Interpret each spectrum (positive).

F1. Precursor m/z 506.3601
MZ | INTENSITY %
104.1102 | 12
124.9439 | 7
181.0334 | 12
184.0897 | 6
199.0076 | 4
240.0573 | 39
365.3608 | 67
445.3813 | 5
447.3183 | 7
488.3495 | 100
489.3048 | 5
C26H53NO6P+; most likely C26H52NO6P as [M+H]+. No structure assigned. RT 20.1 min.

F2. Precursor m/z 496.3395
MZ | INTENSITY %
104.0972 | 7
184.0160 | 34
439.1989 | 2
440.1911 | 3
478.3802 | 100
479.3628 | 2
Ion formula probably C24H51NO7P+. Much of the strong signal is not assigned to this ion. RT 20.1 min.

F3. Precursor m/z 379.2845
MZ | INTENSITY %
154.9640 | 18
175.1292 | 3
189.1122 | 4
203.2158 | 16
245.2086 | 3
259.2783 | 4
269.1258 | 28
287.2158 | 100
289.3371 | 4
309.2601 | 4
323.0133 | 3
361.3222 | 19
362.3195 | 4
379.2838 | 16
Composition C23H39O4+; not identified further. A better scan would help confirm this. Much of the strong signal is not assigned to this ion. RT 20.3 min.

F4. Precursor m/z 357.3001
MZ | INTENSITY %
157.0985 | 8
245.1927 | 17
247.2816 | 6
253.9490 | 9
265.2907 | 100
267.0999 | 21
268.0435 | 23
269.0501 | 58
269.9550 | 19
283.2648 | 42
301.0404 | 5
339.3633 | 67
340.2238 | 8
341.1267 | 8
Ion formula probably C21H41O4+. A better scan would help confirm this. RT 20.3 min.

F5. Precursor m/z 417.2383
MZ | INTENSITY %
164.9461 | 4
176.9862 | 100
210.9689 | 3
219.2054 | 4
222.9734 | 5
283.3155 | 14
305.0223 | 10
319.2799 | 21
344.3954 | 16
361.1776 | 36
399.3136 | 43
Composition C19H39NaO6P+; not identified further. A better scan would help confirm this. RT 20.4 min.

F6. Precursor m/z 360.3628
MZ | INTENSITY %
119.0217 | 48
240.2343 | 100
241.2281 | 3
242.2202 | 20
Composition C25H46N+; not identified further. A better scan would help confirm this. RT 20.4 min.

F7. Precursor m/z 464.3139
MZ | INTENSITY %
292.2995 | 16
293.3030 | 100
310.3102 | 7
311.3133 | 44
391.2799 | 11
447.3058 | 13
Composition C23H47NO6P+; not identified further. RT 20.5 min.

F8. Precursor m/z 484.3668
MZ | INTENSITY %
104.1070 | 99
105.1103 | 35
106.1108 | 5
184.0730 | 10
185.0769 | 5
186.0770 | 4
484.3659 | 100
Probably LPC O-16:0, C24H52NO6P, as [M+H]+. What was isolated is the M+2 isotope of that ion. RT 20.6 min.

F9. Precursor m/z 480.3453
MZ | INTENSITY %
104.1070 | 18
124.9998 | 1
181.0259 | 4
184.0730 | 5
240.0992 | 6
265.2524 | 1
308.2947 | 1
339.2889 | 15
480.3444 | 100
C24H51NO6P+; most likely C24H50NO6P as [M+H]+. No structure assigned. Class: Glycerophospholipids. RT 20.6 min.
Fragment ions: 104.1070: C5H14NO+; 124.9998: C2H6O4P+; 181.0259: C5H10O5P+; 184.0730: C5H15NO4P+; 240.0992: C8H19NO5P+; 308.2947: C20H38NO+; 339.2889: C21H39O3+; 480.3444: precursor

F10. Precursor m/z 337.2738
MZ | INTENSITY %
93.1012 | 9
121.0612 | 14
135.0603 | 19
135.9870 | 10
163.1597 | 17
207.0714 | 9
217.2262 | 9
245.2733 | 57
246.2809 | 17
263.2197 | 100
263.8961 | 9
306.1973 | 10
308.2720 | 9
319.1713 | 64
Composition C21H37O3+; not identified further. A better scan would help confirm this. Much of the strong signal is not assigned to this ion. RT 20.8 min.

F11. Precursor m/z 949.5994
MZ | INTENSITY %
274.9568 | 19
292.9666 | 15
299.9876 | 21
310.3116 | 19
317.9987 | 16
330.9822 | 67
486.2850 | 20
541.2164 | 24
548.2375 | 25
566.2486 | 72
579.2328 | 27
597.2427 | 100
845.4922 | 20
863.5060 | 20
Ion formula probably C46H92N2NaO12P2+. This ion alone may not settle the call. RT 20.8 min.
Fragment ions: 310.3116: C20H40NO+

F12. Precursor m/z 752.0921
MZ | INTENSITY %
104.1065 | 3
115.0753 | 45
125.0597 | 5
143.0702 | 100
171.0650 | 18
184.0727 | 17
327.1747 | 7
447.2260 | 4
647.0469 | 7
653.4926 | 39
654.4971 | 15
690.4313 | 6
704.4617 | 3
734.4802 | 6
By mass alone: 143.0702 C7H11O3+, 115.0753 C6H11O2+. RT 20.9 min.

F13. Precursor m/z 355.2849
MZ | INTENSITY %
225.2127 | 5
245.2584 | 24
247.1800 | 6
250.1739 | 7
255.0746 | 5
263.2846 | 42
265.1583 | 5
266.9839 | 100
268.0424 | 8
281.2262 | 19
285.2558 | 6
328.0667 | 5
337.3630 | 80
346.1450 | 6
Composition C21H39O4+; not identified further. A better scan would help confirm this. Much of the strong signal is not assigned to this ion. RT 20.9 min.

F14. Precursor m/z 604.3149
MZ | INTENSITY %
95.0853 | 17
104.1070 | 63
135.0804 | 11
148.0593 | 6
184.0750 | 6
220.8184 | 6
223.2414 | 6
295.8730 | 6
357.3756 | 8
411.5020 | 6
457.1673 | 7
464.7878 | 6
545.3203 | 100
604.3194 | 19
By mass alone: 135.0804 C9H11O+, 104.1070 C5H14NO+, 95.0853 C7H11+. Commonly read as 104.1070 (choline), though other structures fit. RT 21.0 min.

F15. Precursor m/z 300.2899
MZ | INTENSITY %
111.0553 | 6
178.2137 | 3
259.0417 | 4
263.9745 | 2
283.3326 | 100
Composition C18H38NO2+; not identified further. Much of the strong signal is not assigned to this ion. RT 21.0 min.

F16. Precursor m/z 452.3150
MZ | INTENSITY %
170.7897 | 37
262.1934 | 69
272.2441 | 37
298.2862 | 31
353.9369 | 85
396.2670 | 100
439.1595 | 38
Composition C22H47NO6P+; not identified further. A better scan would help confirm this. RT 21.6 min.

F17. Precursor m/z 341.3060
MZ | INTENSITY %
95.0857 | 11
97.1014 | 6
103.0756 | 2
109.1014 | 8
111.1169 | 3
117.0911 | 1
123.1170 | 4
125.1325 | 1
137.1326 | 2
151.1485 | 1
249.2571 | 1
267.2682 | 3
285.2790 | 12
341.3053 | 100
Probably MG 18:0, C21H42O4, as [M+H-H2O]+. RT 21.6 min.
Fragment ions: 95.0857: C7H11+; 97.1014: C7H13+; 103.0756: C5H11O2+; 109.1014: C8H13+; 111.1169: C8H15+; 117.0911: C6H13O2+; 123.1170: C9H15+; 125.1325: C9H17+; 137.1326: C10H17+; 151.1485: C11H19+; 249.2571: C18H33+; 267.2682: C18H35O+; 285.2790: C18H37O2+; 341.3053: precursor

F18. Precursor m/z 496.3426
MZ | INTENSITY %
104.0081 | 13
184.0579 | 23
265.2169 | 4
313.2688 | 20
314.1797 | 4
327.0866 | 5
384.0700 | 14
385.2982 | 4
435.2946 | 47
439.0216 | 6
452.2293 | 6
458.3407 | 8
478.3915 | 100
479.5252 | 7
Composition C24H51NO7P+; not identified further. A better scan would help confirm this. RT 21.7 min.

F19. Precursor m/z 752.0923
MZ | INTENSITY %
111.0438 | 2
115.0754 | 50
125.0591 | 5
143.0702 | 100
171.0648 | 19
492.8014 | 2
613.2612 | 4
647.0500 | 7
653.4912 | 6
By mass alone: 115.0754 C6H11O2+. Tentative formulas, best first: C23H31NO25P+ 0.23; C28H27NNaO22+ 0.21; C30H26NO22+ 0.16. RT 21.9 min.

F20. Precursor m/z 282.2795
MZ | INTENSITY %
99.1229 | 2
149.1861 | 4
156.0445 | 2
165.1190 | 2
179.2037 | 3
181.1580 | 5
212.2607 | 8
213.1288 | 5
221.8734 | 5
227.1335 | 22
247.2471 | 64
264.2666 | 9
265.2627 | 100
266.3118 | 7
Ion formula probably C18H36NO+. Much of the strong signal is not assigned to this ion. RT 22.2 min.

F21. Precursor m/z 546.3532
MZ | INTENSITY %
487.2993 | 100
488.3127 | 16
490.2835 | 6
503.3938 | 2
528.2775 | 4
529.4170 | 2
Composition C26H54NNaO7P+; not identified further. A better scan would help confirm this. RT 22.2 min.

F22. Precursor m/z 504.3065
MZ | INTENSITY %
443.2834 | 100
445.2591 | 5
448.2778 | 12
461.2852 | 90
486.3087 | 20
Composition C23H48NNaO7P+; not identified further. A better scan would help confirm this. RT 22.5 min.

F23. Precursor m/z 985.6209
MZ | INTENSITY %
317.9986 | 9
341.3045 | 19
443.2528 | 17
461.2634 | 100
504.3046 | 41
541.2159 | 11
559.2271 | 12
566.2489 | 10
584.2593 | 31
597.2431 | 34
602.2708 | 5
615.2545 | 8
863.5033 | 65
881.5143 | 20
Tentatively the lipid LPE 18:0 (C23H48NO7P, [2M+Na]+). This ion alone may not settle the call. RT 22.6 min.
Fragment ions: 584.2593: C21H48NO13P2+; 602.2708: C21H50NO14P2+

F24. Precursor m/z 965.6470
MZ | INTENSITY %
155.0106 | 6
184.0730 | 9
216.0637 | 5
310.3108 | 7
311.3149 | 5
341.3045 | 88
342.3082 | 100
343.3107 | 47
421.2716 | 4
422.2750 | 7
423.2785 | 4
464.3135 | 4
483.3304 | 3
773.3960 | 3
Ion formula probably C46H97N2O14P2+. What was isolated is the M+2 isotope of that ion. RT 22.7 min.

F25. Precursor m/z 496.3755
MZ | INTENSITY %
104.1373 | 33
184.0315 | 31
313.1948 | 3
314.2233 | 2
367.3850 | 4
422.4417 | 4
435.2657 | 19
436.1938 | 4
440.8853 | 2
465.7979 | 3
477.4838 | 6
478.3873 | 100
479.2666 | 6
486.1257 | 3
Composition C25H55NO6P+; not identified further. A better scan would help confirm this. Much of the strong signal is not assigned to this ion. RT 22.7 min.

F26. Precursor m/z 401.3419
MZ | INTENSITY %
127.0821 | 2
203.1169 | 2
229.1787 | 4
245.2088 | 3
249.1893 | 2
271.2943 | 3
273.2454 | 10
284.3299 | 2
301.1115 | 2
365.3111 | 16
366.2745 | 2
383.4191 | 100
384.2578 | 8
Composition C27H45O2+; not identified further. A better scan would help confirm this. Much of the strong signal is not assigned to this ion. RT 23.0 min.

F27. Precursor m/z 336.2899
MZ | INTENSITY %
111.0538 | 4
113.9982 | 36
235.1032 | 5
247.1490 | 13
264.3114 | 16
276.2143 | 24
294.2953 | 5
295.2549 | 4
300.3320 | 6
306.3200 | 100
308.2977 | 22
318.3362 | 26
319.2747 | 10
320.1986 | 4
Ion formula probably C21H38NO2+. RT 23.0 min.

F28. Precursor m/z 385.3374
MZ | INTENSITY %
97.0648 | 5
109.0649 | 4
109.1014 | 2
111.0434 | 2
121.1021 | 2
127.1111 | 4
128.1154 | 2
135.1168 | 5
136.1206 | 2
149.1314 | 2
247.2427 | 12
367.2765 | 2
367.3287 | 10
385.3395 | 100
By mass alone: 135.1168 C10H15+, 109.1014 C8H13+, 109.0649 C7H9O+, 97.0648 C6H9O+. RT 23.1 min.

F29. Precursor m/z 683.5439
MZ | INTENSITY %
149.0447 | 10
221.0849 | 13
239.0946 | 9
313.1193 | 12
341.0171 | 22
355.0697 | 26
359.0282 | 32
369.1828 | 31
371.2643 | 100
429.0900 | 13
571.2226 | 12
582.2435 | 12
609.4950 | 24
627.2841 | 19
Reads as siloxane background ion. RT 23.1 min.

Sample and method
Sample origin: Homo sapiens
Acquired on: LTQ Orbitrap Velos
Treatment: mock infection
Extract: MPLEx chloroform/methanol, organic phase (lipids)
Time: 36 h
Strain: Calu-3
Method: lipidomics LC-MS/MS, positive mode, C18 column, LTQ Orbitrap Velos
Material: cultured lung cells, lipid extract
Dataset: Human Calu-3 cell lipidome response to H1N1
Tags: omics, lipidomics, H7N9
Accession: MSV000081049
